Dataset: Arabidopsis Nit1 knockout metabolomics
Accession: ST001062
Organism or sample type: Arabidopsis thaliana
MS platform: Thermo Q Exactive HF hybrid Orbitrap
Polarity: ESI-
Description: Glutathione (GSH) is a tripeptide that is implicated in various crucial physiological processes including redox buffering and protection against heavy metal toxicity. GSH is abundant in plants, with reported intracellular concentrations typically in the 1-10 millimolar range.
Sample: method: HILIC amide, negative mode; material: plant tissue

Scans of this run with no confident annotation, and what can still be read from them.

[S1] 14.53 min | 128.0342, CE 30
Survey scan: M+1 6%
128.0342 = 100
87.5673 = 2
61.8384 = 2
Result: Ion formula probably C5H6NO3-. A better scan would help confirm this.

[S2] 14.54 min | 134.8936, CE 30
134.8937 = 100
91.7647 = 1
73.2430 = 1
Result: Likely inorganic or metal-containing ion. A better scan would help confirm this.

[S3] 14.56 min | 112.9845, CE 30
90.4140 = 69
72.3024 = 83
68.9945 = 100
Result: Ion formula C2F3O2-; adduct and structure open. A better scan would help confirm this. Some main peaks are unassigned, so the spectrum may be mixed.

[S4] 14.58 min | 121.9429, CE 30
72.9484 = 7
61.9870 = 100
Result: Likely inorganic or metal-containing ion. A better scan would help confirm this.

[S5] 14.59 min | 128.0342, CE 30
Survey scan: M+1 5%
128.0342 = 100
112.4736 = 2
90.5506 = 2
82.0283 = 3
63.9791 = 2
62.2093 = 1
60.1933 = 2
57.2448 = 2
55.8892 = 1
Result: Ion formula probably C5H6NO3-. A better scan would help confirm this.

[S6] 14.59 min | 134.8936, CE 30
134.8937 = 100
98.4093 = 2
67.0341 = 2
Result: Likely inorganic or metal-containing ion. A better scan would help confirm this.

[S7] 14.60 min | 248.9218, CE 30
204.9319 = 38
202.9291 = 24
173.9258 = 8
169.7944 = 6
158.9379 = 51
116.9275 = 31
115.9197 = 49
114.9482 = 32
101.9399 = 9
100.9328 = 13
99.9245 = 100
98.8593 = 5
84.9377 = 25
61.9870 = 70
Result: Likely inorganic or metal-containing ion.

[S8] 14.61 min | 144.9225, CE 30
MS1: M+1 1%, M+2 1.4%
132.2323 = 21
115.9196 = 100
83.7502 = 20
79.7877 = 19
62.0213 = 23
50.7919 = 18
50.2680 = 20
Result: Likely inorganic or metal-containing ion. A better scan would help confirm this.

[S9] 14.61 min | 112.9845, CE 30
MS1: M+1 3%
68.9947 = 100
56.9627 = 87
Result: Likely Trifluoroacetic acid, O=C(O)C(F)(F)F (C2HF3O2, [M-H]-). A better scan would help confirm this.
Assigned peaks: 68.9947 CF3-
Structure candidates for C2HF3O2 [M-H]-, most likely first: Trifluoroacetic acid, O=C(O)C(F)(F)F (74%) | other (26%)

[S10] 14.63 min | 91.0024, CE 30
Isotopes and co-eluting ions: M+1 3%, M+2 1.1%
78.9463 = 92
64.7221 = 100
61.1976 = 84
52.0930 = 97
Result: Likely inorganic or metal-containing ion. A better scan would help confirm this.

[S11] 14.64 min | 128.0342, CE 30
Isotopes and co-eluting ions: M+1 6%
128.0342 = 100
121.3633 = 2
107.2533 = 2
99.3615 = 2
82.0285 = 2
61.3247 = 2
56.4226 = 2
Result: Ion formula probably C5H6NO3-. A better scan would help confirm this.

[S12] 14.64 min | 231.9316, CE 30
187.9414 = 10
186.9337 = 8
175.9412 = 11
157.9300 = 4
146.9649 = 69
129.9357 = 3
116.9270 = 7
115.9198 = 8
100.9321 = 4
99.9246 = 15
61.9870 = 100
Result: Likely inorganic or metal-containing ion.

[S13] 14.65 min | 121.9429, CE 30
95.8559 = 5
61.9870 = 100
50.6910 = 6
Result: Likely inorganic or metal-containing ion. A better scan would help confirm this.

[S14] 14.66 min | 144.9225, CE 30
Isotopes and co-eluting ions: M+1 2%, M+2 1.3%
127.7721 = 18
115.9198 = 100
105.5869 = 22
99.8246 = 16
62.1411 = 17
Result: Likely inorganic or metal-containing ion. A better scan would help confirm this.

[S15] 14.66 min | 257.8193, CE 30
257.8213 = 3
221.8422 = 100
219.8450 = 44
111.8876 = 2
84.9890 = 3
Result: Likely inorganic or metal-containing ion.

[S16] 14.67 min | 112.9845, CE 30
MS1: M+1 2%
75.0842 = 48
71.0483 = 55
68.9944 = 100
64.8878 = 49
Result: Ion formula C2F3O2-; adduct and structure open. A better scan would help confirm this. Some main peaks are unassigned, so the spectrum may be mixed.

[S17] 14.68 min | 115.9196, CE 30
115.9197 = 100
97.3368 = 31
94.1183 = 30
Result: Likely inorganic or metal-containing ion. A better scan would help confirm this.

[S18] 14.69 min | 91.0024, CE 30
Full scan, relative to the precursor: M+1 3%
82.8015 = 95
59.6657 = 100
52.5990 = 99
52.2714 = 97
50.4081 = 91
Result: Likely inorganic or metal-containing ion. A better scan would help confirm this.

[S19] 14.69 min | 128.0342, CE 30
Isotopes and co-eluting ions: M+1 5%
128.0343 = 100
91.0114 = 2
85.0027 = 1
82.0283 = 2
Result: Ion formula probably C5H6NO3-.

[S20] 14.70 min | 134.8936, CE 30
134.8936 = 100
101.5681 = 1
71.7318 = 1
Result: Likely inorganic or metal-containing ion. A better scan would help confirm this.

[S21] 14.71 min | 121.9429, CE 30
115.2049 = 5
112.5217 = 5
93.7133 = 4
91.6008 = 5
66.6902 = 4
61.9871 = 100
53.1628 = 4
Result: Likely inorganic or metal-containing ion. A better scan would help confirm this.

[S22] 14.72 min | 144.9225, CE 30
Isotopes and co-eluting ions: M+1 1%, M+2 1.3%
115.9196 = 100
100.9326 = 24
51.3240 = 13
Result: Likely inorganic or metal-containing ion.

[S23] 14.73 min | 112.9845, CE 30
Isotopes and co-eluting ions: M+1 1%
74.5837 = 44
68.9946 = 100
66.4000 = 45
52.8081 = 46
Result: Ion formula C2F3O2-; adduct and structure open. A better scan would help confirm this. Some main peaks are unassigned, so the spectrum may be mixed.

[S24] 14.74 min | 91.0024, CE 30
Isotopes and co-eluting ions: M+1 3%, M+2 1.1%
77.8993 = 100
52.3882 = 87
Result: Likely inorganic or metal-containing ion. A better scan would help confirm this.

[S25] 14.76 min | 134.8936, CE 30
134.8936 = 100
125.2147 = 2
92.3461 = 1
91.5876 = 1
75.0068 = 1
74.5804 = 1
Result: Likely inorganic or metal-containing ion. A better scan would help confirm this.
